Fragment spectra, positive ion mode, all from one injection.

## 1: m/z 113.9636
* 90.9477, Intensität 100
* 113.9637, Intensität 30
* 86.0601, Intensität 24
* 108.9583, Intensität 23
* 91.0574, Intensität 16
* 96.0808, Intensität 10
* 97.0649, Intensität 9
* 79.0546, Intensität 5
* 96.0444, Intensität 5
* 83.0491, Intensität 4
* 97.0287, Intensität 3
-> No confident match or formula. Observed at 79 s.

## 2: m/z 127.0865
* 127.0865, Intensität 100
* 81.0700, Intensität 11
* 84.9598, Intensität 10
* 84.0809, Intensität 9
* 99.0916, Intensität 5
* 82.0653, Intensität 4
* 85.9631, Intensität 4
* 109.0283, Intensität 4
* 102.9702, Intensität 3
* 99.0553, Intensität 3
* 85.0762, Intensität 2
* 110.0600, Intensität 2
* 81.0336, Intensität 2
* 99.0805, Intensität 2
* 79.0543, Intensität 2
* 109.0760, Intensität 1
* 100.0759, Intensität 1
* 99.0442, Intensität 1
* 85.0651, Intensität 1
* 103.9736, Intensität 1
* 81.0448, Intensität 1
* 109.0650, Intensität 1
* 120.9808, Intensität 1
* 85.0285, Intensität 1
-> Ion C6H11N2O+, likely [M+H]+ of C6H10N2O; structure open. Observed at 83 s.

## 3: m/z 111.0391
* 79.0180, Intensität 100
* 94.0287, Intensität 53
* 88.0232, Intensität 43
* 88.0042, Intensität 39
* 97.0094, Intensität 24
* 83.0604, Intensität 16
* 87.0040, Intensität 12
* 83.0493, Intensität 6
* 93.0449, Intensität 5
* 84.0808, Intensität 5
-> Unassigned. Observed at 86 s.

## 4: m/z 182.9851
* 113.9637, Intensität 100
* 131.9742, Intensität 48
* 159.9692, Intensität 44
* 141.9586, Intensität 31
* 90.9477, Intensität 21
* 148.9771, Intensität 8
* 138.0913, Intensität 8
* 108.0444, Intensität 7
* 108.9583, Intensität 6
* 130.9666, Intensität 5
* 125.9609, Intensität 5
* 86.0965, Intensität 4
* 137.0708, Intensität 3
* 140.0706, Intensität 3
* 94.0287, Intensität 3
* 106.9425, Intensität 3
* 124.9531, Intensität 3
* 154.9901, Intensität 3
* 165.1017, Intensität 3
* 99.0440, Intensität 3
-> Reads as iron adduct ion (FeC5H7N2O2+). Estimated probability 0.91. Observed at 87 s.

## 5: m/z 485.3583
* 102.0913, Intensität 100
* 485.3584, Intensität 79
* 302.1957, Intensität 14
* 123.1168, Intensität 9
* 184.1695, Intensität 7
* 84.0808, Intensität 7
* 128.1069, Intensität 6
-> Likely CC1(C)CC(OC(=O)CCC(=O)OC2CC(C)(C)N(CCO)C(C)(C)C2)CC(C)(C)N1CCO (C26H48N2O6, [M+H]+). Estimated probability 0.72. Observed at 88 s.
Chance of each structure for C26H48N2O6 [M+H]+: CC1(C)CC(OC(=O)CCC(=O)OC2CC(C)(C)N(CCO)C(C)(C)C2)CC(C)(C)N1CCO (0.72); CCON1C(C)(C)CC(OC(=O)CCC(=O)OC2CC(C)(C)N(OCC)C(C)(C)C2)CC1(C)C (0.04); other (0.24)
Fragment ions: 84.0808 = C5H10N+ tetrahydropyridinium (piperidine type); 102.0913 = C5H12NO+; 123.1168 = C9H15+; 128.1069 = C7H14NO+; 184.1695 = C11H22NO+; 302.1957 = C15H28NO5+; 485.3584 = precursor

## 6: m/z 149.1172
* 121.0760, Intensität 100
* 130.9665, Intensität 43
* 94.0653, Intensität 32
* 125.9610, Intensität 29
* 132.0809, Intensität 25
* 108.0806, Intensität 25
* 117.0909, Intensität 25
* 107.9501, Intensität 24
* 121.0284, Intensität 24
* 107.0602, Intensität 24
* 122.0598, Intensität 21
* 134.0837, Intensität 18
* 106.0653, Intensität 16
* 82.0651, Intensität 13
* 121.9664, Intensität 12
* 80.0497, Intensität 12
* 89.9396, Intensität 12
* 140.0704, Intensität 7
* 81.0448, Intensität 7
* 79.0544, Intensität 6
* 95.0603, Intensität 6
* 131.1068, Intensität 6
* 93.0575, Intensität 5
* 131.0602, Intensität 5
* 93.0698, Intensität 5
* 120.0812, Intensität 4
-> Best ion formula, uncertain: C7H17O3+. A better scan would help confirm this. Observed at 91 s.

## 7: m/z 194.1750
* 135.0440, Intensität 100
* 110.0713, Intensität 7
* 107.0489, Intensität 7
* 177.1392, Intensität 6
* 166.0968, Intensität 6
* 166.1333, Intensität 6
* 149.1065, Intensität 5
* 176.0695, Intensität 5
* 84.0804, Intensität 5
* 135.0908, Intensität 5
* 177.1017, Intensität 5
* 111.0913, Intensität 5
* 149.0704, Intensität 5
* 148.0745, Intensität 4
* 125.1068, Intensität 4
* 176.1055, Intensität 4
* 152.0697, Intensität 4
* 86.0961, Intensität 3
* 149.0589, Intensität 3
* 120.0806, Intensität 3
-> Not annotated. Observed at 91 s.

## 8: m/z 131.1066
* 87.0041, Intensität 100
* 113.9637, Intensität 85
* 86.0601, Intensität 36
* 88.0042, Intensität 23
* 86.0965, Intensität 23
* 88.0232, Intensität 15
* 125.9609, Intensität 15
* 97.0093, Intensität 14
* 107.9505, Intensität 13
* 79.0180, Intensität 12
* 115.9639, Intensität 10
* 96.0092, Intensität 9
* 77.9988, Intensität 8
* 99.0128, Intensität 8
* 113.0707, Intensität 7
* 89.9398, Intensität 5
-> Small ions: 86.0965 C5H12N+, 86.0601 C4H8NO+. Commonly read as 86.0965 (leucine or isoleucine immonium), though other structures fit. Observed at 94 s.

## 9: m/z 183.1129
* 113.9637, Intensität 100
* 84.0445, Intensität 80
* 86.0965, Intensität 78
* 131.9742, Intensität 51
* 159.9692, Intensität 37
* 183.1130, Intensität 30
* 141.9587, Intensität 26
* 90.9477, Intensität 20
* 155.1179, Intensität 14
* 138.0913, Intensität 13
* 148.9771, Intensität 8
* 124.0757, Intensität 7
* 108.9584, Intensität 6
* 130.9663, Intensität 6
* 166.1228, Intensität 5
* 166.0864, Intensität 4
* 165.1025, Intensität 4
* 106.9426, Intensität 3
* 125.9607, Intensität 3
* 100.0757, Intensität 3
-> Best ion formula, uncertain: C9H15N2O2+. Observed at 98 s.

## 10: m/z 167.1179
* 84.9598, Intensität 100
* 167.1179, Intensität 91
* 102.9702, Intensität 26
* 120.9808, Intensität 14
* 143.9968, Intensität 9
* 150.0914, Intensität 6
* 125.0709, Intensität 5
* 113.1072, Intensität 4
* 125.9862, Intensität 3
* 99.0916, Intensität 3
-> Best ion formula, uncertain: C9H15N2O+. A better scan would help confirm this. Some main peaks are unassigned, so the spectrum may be mixed. Observed at 100 s.

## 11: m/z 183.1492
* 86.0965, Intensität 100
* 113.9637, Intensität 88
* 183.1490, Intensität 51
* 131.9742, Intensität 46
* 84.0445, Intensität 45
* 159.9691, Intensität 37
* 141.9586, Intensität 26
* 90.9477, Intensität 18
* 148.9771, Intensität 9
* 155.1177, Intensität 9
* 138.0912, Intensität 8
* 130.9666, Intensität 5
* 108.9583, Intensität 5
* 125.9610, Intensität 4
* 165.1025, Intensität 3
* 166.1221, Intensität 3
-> Ion C10H19N2O+, likely [M+H]+ of C10H18N2O; structure open. Observed at 100 s.

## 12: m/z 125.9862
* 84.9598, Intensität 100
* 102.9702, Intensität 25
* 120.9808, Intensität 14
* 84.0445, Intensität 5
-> Reads as calcium adduct ion (CaC3H4NO2+). Estimated probability 0.65. Observed at 101 s.

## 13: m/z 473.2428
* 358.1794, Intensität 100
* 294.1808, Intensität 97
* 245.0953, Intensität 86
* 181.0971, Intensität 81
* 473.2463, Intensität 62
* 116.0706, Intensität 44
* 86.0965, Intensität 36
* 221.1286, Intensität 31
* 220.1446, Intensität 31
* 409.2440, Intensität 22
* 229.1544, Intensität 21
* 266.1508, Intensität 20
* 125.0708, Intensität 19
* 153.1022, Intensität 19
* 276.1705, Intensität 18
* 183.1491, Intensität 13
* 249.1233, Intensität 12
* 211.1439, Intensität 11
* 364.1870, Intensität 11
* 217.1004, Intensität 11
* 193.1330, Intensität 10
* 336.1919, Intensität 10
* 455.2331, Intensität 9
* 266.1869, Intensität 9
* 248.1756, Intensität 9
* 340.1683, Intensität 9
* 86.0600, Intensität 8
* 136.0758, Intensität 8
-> Small ions: 153.1022 C8H13N2O+, 136.0758 C8H10NO+, 125.0708 C6H9N2O+, 116.0706 C5H10NO2+, 86.0965 C5H12N+, 86.0600 C4H8NO+. Commonly read as 86.0965 (leucine or isoleucine immonium), though other structures fit. Tentative formulas, best first: C21H37N4O6S+ 0.36. Observed at 109 s.

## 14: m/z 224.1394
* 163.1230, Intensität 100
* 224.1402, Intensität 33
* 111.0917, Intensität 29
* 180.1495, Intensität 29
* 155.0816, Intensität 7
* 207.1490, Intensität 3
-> Composition C11H18N3O2+; not identified further. A better scan would help confirm this. Estimated probability 0.92. Observed at 111 s.
Fragment ions: 111.0917 = C6H11N2+; 155.0816 = C7H11N2O2+ (C4H7N lost); 163.1230 = C10H15N2+ (CH3NO2 lost); 180.1495 = C10H18N3+ (CO2 lost); 224.1402 = precursor

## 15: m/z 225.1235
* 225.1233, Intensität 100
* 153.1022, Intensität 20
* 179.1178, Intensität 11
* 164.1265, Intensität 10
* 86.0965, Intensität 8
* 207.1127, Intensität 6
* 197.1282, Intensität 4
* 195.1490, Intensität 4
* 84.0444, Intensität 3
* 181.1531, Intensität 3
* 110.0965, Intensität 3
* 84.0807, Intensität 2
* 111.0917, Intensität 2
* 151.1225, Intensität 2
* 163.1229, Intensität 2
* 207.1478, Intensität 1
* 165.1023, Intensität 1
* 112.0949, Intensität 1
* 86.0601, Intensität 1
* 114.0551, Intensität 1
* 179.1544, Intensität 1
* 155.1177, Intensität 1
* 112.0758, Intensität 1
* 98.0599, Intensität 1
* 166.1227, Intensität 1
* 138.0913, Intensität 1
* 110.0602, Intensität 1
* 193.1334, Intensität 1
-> Best ion formula, uncertain: C11H17N2O3+. Estimated probability 0.78. Observed at 111 s.
Fragment ions: 84.0444 = C4H6NO+; 84.0807 = C5H10N+; 86.0601 = C4H8NO+; 86.0965 = C5H12N+; 98.0599 = C5H8NO+; 110.0602 = C6H8NO+; 110.0965 = C7H12N+; 111.0917 = C6H11N2+; 112.0758 = C6H10NO+; 114.0551 = C5H8NO2+; 138.0913 = C8H12NO+ (C3H5NO2 lost); 151.1225 = C9H15N2+ (C2H2O3 lost); 153.1022 = C8H13N2O+ (C3H4O2 lost); 155.1177 = C8H15N2O+ (C3H2O2 lost); 163.1229 = C10H15N2+ (CH2O3 lost); 165.1023 = C9H13N2O+ (C2H4O2 lost); 166.1227 = C10H16NO+ (CHNO2 lost); 179.1178 = C10H15N2O+ (CH2O2 lost); 197.1282 = C10H17N2O2+ (CO lost); 207.1127 = C11H15N2O2+ (H2O lost); 225.1233 = precursor

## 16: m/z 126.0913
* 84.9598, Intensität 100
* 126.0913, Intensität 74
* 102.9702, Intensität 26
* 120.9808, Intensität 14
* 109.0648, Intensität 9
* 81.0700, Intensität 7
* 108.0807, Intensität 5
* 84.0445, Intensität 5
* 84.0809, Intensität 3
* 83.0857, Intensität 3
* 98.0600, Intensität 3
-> Composition C7H12NO+; not identified further. Some main peaks are unassigned, so the spectrum may be mixed. Observed at 113 s.

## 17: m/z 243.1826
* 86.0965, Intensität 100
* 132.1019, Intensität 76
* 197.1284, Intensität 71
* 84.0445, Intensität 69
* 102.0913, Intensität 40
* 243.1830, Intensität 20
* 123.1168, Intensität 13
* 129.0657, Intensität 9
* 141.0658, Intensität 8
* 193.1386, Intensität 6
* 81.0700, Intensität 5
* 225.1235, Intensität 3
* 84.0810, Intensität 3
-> Small ions: 141.0658 C6H9N2O2+, 132.1019 C6H14NO2+, 129.0657 C5H9N2O2+, 123.1168 C9H15+, 102.0913 C5H12NO+, 86.0965 C5H12N+, 84.0445 C4H6NO+, 81.0700 C6H9+. Commonly read as 86.0965 (leucine or isoleucine immonium), 84.0445 (glutamate or glutamine fragment), though other structures fit. Observed at 113 s.

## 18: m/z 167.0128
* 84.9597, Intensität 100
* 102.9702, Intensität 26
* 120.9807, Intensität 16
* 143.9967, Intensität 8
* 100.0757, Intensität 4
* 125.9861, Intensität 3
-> Likely inorganic or metal-containing ion. Estimated probability 0.80. Observed at 113 s.

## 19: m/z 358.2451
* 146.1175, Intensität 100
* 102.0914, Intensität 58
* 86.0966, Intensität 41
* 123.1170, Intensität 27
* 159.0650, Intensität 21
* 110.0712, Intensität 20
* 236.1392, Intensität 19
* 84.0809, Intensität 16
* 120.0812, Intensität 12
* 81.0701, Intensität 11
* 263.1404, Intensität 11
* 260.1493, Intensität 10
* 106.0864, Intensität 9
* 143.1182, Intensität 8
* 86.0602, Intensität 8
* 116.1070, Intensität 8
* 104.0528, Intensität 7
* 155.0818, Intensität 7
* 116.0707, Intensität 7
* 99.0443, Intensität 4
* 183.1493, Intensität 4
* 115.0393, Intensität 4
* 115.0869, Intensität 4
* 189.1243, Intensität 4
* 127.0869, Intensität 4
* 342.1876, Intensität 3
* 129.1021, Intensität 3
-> Best ion formula, uncertain: C15H36NO8+. A better scan would help confirm this. Estimated probability 0.67. Observed at 117 s.
Fragment ions: 81.0701 = C6H9+; 99.0443 = C5H7O2+; 123.1170 = C9H15+; 159.0650 = C7H11O4+; 260.1493 = C12H22NO5+ (C3H14O3 lost)

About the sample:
Source: Homo sapiens
Mass spectrometer: Q Exactive
Preparation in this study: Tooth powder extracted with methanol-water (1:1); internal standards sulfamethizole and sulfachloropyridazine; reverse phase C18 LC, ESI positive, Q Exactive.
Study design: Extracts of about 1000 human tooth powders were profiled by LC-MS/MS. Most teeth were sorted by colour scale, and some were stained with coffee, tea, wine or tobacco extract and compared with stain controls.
Material: tooth powder
Clinical group: no disease reported
Extract: methanol-water (1:1)
Method: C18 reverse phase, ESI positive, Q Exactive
Dataset: phase2 1000 teeth
